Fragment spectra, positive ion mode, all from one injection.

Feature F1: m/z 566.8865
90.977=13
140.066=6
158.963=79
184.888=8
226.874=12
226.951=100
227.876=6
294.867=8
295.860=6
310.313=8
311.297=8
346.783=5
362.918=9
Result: Reads as inorganic or metal-containing ion. Retention time: 9.5 min.

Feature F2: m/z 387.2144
83.085=4 (C6H11+)
89.059=100 (C4H9O2+)
90.063=6
98.983=21 (H4O4P+)
101.095=23 (C6H13O+ from *CCOCCCC)
124.999=17 (C2H6O4P+)
145.122=38 (C8H17O2+ from *CCOCCOCCCC)
146.125=3
169.025=5 (C4H10O5P+)
187.036=17 (C4H12O6P+)
243.099=19 (C8H20O6P+ from *OP(=O)(O)OCCOCCOCCCC)
Result: Likely bis[2-(2-butoxyethoxy)ethyl] hydrogen phosphate, CCCCOCCOCCOP(=O)(O)OCCOCCOCCCC (C16H35O8P, [M+H]+). Retention time: 4.5 min.
Structure candidates for C16H35O8P [M+H]+, most likely first: bis[2-(2-butoxyethoxy)ethyl] hydrogen phosphate, CCCCOCCOCCOP(=O)(O)OCCOCCOCCCC: 70%; none of these: 30%

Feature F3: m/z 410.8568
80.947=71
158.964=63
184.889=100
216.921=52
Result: Reads as inorganic or metal-containing ion. Retention time: 9.3 min.

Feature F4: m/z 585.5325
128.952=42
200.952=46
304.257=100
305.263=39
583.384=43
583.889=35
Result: Ion formula C36H70N2NaO2+; adduct and structure open. A better scan would help confirm this. Some main peaks are unassigned, so the spectrum may be mixed. Retention time: 8.0 min.

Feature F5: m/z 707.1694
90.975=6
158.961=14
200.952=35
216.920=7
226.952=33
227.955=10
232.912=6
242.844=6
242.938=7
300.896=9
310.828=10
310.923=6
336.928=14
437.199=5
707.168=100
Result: Reads as siloxane background ion. A better scan would help confirm this. Retention time: 9.4 min.

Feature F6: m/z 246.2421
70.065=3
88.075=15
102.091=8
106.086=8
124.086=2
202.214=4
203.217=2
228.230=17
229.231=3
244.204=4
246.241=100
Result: Ion formula C14H32NO2+; adduct and structure open. A better scan would help confirm this. Retention time: 4.6 min.

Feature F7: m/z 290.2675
88.075=24 (C4H10NO+)
118.086=11 (C5H12NO2+ (C11H24O lost))
242.247=100 (C15H32NO+ (CH4O2 lost))
243.251=15
272.258=9 (C16H34NO2+ (H2O lost))
290.268=61 (C16H36NO3+ (precursor))
Result: Ion C16H36NO3+, likely [M+H]+ of C16H35NO3; structure open. Retention time: 5.3 min.
Structure candidates for C16H35NO3 [M+H]+, most likely first: N,N-bis(2-hydroxyethyl)dodecan-1-amine oxide, CCCCCCCCCCCC[N+]([O-])(CCO)CCO: 46%; none of these: 54%

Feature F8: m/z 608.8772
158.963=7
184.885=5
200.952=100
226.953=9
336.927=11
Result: Reads as inorganic or metal-containing ion. Retention time: 9.4 min.

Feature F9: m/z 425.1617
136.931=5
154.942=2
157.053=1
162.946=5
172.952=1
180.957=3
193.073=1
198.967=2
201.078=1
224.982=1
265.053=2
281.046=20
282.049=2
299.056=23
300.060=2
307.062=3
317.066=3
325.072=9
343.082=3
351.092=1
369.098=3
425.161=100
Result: Reads as metal adduct ion. Retention time: 4.5 min.

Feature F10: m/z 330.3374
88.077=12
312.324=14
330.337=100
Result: Ion formula C20H44NO2+; adduct and structure open. A better scan would help confirm this. Retention time: 6.5 min.

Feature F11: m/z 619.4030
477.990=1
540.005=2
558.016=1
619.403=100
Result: Best ion formula, uncertain: C30H60NaO11+. A better scan would help confirm this. Retention time: 7.0 min.

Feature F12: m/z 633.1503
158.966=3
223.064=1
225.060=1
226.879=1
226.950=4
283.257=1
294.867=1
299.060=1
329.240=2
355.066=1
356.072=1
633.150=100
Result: Best ion formula, uncertain: C33H31Cl2N4O3S+. A better scan would help confirm this. Retention time: 8.9 min.

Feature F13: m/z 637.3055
147.115=7
226.951=3
239.047=4
337.024=28
393.086=29 (C15H23O8P2+)
394.090=5
469.119=7
525.179=38 (C25H35O8P2+ (C8H16 lost))
526.185=12
581.244=100 (C29H43O8P2+ (C4H8 lost))
582.246=37
583.249=7
637.305=29 (C33H51O8P2+ (precursor))
Result: Best ion formula, uncertain: C33H51O8P2+. Retention time: 8.2 min.
Structure candidates for C33H50O8P2 [M+H]+, most likely first: CC(C)(C)c1ccc(OP2(=O)OCC3(CO2)COP(=O)(Oc2ccc(C(C)(C)C)cc2C(C)(C)C)OC3)c(C(C)(C)C)c1: 47%; none of these: 53%

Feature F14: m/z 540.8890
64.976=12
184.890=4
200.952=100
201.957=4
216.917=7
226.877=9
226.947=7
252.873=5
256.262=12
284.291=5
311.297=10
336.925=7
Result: Reads as inorganic or metal-containing ion. Retention time: 9.3 min.

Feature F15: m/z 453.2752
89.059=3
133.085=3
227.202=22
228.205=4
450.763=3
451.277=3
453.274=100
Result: Best ion formula, uncertain: C27H37N2O4+. A better scan would help confirm this. Retention time: 6.9 min.

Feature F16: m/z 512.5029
90.975=3
184.889=6
252.881=4
256.263=100 (C16H34NO+)
257.267=22
274.274=7 (C16H36NO2+)
275.279=5
283.262=94 (C18H35O2+)
284.266=13
285.269=3
510.342=16
510.846=8
512.503=79 (C32H66NO3+ (precursor))
Result: Ion formula C32H66NO3+; adduct and structure open. A better scan would help confirm this. Retention time: 9.1 min.

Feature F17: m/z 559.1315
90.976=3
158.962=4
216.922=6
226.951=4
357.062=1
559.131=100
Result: Reads as siloxane background ion. A better scan would help confirm this. Retention time: 8.3 min.

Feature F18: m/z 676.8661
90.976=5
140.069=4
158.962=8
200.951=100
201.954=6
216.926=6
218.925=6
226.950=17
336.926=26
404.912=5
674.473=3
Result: Reads as inorganic or metal-containing ion. Retention time: 9.5 min.

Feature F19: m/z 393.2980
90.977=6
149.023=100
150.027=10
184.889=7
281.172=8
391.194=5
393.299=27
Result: Ion C22H42NaO4+, likely [M+Na]+ of C22H42O4; structure open. Retention time: 9.1 min.

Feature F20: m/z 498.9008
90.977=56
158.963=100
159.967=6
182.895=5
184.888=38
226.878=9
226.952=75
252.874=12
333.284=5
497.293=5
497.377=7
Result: Likely salt cluster ion: C7H3O10F6Na6+. Retention time: 9.6 min.

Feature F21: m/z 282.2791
69.069=45
79.053=24
81.070=43 (C6H9+)
83.085=100 (C6H11+ (C12H25NO lost))
86.060=22 (C4H8NO+ (C14H28 lost))
93.069=47 (C7H9+ (C11H27NO lost))
95.085=76 (C7H11+ (C11H25NO lost))
97.064=39 (C6H9O+ (C12H27N lost))
97.100=78 (C7H13+ (C11H23NO lost))
100.075=43 (C5H10NO+ (C13H26 lost))
107.085=51 (C8H11+ (C10H25NO lost))
109.101=24 (C8H13+ (C10H23NO lost))
111.080=39 (C7H11O+ (C11H25N lost))
114.091=35 (C6H12NO+ (C12H24 lost))
121.101=39 (C9H13+ (C9H23NO lost))
125.095=27 (C8H13O+ (C10H23N lost))
135.116=66 (C10H15+ (C8H21NO lost))
149.132=35 (C11H17+ (C7H19NO lost))
163.149=24
240.269=38 (C16H34N+ (C2H2O lost))
265.254=21
282.278=35 (C18H36NO+ (precursor))
Result: Tentatively the lipid FA 18:1 amide (C18H35NO, [M+H]+). Retention time: 8.0 min.

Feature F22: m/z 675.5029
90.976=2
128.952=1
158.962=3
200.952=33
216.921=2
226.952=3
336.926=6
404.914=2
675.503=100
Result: Reads as inorganic or metal-containing ion. Retention time: 9.0 min.

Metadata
Source given for the study: Marine Sediment
Instrument: impact
Sample metadata: method: C18 RP-UHPLC, positive mode, Bruker maXis Impact; material: marine reef sediment; extract: 50% methanol
Study: SEED Sediment Samples Dec 2018
